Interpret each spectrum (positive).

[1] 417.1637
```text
(417.163, 100) "precursor"
(117.011, 79)
(165.033, 26)
(229.005, 25) "C5H11O6P2+ loss of C14H20"
(361.101, 24) "C15H23O6P2+ loss of C4H8"
(147.022, 23) "C5H8O3P+"
(147.118, 21) "C11H15+"
(305.037, 9) "C11H15O6P2+ loss of C8H16"
(210.994, 7) "C5H9O5P2+"
(223.054, 4) "C11H12O3P+ loss of C8H19O3P"
(215.085, 4) "C10H16O3P+"
(159.022, 4) "C6H8O3P+"
(331.089, 4) "C14H21O5P2+ loss of C5H10O"
(215.145, 4) "C15H19O+"
```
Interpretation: [M+H]+ of C19H30O6P2; a weak lead is CC(C)(C)c1ccc(OP2OCC3(COP(O)OC3)CO2)c(C(C)(C)C)c1 or something close to it. (p = 0.52). Retention time: 3052 s.
Possible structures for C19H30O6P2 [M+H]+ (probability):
  CC(C)(C)c1ccc(OP2OCC3(COP(O)OC3)CO2)c(C(C)(C)C)c1 (0.35)
  CC(C)(C)c1cccc(C(C)(C)C)c1OP1OCC2(COP(O)OC2)CO1 (in silico) (0.03)
  other (0.62)

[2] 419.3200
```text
(149.025, 100) "C8H5O3+"
(138.129, 21)
(117.011, 20)
(95.087, 10) "C7H11+"
(147.119, 7) "C11H15+"
(109.103, 6) "C8H13+"
(306.043, 6)
(123.118, 5) "C9H15+"
(147.021, 5)
(266.800, 4)
(263.232, 4)
(149.929, 4)
(296.715, 4)
(90.037, 3)
```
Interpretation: Ion formula probably C26H43O4+. (p = 0.79). Retention time: 3080 s.

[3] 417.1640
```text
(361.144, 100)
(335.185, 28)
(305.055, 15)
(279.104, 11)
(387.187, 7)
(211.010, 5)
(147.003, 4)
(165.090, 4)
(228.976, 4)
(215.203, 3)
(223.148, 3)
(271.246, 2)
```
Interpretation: Composition C19H31O6P2+; not identified further. A better scan would help confirm this. Some main peaks are unassigned, so the spectrum may be mixed. Retention time: 3116 s.

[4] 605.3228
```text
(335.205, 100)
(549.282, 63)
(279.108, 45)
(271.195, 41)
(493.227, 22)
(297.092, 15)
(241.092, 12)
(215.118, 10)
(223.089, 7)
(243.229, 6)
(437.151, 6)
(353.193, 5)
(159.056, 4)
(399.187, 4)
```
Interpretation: Composition C33H51O6P2+; not identified further. A better scan would help confirm this. Retention time: 3033 s.

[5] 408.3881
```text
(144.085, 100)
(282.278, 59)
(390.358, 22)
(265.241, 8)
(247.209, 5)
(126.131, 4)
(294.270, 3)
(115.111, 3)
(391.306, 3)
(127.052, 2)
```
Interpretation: Composition C26H50NO2+; not identified further. A better scan would help confirm this. Some main peaks are unassigned, so the spectrum may be mixed. Retention time: 3040 s.

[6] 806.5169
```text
(588.391, 100)
(370.208, 50)
(589.400, 17) "C41H51NO2+•"
(535.523, 10)
(241.110, 9) "C12H17O5+"
(371.144, 5)
(183.995, 4)
(549.506, 3)
(521.602, 2)
```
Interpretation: C48H69N3NaO6+; most likely C48H69N3O6 as [M+Na]+. No structure assigned. Likely class: Benzene and substituted derivatives. A better scan would help confirm this. (p = 0.75). Retention time: 3093 s.
Possible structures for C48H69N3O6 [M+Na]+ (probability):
  Irganox 3114, CC(C)(C)c1cc(Cn2c(=O)n(Cc3cc(C(C)(C)C)c(O)c(C(C)(C)C)c3)c(=O)n(Cc3cc(C(C)(C)C)c(O)c(C(C)(C)C)c3)c2=O)cc(C(C)(C)C)c1O (0.30)
  other (0.70)

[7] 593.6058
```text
(310.314, 100) "C20H40NO+"
(327.340, 45) "C20H43N2O+"
(309.330, 26) "C20H41N2+"
(312.331, 3)
```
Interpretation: Likely CCCCCCCCCCCCCCCCCC(=O)NCCNC(=O)CCCCCCCCCCCCCCCCC or a close isomer (C38H76N2O2, [M+H]+). (p = 0.75). Retention time: 3134 s.
Possible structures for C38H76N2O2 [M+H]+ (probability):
  CCCCCCCCCCCCCCCCCC(=O)NCCNC(=O)CCCCCCCCCCCCCCCCC (0.75)
  other (0.25)

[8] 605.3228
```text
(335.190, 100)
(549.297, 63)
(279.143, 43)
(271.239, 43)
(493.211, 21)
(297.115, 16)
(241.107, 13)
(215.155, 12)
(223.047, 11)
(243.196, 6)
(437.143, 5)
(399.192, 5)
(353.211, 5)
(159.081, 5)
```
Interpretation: Composition C33H51O6P2+; not identified further. A better scan would help confirm this. Retention time: 3034 s.

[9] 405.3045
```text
(149.025, 100) "C8H5O3+"
(109.102, 51) "C8H13+"
(95.087, 47) "C7H11+"
(121.102, 36) "C9H13+"
(123.118, 34) "C9H15+"
(97.102, 27) "C7H13+"
(135.118, 25) "C10H15+"
(387.371, 22)
(97.065, 16) "C6H9O+"
(149.133, 14)
(111.118, 13) "C8H15+"
(137.134, 12) "C10H17+"
(107.087, 12) "C8H11+"
(163.150, 10) "C12H19+"
```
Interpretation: C25H41O4+; most likely C25H40O4 as [M+H]+. No structure assigned. (p = 0.82). Retention time: 3061 s.

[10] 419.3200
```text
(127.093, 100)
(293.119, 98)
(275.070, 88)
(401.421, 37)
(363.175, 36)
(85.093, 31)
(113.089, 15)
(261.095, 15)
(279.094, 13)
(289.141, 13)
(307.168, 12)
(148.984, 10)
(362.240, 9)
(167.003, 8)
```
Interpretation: Ion formula probably C26H43O4+. A better scan would help confirm this. Some main peaks are unassigned, so the spectrum may be mixed. Retention time: 3081 s.

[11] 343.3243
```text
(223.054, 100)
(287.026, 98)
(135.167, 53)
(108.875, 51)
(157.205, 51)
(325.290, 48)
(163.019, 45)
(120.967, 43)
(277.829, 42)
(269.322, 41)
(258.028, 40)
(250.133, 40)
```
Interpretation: Ion formula probably C21H43O3+. A better scan would help confirm this. Retention time: 3079 s.

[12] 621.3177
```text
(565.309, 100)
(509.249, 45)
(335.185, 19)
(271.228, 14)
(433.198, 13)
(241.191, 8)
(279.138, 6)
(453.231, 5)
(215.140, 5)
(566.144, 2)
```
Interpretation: Composition C33H51O7P2+; not identified further. A better scan would help confirm this. Retention time: 3014 s.

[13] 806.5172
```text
(588.410, 100)
(370.167, 50) "C19H25NNaO5+"
(535.523, 11)
(589.471, 10)
(241.127, 7)
(549.461, 4)
(371.194, 4)
(521.560, 2)
(184.025, 2)
```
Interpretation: C48H69N3NaO6+; most likely C48H69N3O6 as [M+Na]+. No structure assigned. A better scan would help confirm this. (p = 0.75). Retention time: 3025 s.
Possible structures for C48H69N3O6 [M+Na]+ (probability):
  Irganox 3114, CC(C)(C)c1cc(Cn2c(=O)n(Cc3cc(C(C)(C)C)c(O)c(C(C)(C)C)c3)c(=O)n(Cc3cc(C(C)(C)C)c(O)c(C(C)(C)C)c3)c2=O)cc(C(C)(C)C)c1O (0.30)
  other (0.70)

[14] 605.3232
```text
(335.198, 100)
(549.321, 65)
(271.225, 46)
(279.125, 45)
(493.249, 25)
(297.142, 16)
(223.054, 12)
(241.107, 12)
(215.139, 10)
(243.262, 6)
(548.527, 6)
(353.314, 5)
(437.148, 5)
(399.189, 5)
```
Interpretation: Composition C33H51O6P2+; not identified further. A better scan would help confirm this. Retention time: 3100 s.

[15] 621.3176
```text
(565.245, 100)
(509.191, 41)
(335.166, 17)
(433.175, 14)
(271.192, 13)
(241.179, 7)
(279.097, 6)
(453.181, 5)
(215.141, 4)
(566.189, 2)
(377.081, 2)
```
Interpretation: Composition C33H51O7P2+; not identified further. A better scan would help confirm this. Retention time: 3136 s.

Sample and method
Source: Mus musculus
Mass spectrometer: LTQ Orbitrap Velos
Preparation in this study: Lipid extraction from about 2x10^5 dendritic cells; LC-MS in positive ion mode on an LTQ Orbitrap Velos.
Time: 24 h
Method: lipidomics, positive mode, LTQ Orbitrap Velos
Material: dendritic cells
Treatment: mock inoculum
Data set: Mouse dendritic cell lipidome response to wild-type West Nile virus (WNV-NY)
Keywords: omics, proteomics, West Nile virus
